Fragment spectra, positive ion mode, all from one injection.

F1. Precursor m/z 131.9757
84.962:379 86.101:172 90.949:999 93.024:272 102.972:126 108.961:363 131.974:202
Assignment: Likely inorganic or metal-containing ion. Confidence 0.80. Retention 20 s.

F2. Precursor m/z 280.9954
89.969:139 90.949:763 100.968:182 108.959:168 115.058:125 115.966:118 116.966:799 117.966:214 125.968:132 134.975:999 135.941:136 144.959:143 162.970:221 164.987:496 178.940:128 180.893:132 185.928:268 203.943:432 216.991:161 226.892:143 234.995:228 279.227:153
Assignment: Candidate ion formulas, none certain: C6H12NaO7P2+ 0.12. Retention 45 s.

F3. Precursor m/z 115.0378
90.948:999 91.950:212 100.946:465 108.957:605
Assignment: Likely inorganic or metal-containing ion. Confidence 0.80. Retention 73 s.

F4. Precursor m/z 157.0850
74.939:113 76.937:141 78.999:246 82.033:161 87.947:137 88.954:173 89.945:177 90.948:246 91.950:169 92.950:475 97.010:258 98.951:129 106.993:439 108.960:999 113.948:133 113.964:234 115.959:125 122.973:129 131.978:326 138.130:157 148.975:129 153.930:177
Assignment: Ion formula probably C6H14NaO3+. Another ion of the same compound would help confirm this. Some main peaks are unassigned, so the spectrum may be mixed. Retention 138 s.

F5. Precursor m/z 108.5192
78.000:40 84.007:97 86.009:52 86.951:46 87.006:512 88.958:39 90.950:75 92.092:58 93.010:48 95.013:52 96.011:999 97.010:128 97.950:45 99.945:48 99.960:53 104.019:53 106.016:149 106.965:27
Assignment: Unassigned. Retention 230 s.

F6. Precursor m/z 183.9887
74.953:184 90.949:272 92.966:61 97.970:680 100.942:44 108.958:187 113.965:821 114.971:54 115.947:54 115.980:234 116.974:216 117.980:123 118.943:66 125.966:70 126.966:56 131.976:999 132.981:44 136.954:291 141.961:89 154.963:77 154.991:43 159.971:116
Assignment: Likely inorganic or metal-containing ion. Confidence 0.80. Retention 238 s.

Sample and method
MS platform: maXis
Study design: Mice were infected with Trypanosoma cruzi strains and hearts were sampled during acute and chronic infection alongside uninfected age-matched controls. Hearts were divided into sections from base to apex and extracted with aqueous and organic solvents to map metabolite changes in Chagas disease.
Run type: blank
Project: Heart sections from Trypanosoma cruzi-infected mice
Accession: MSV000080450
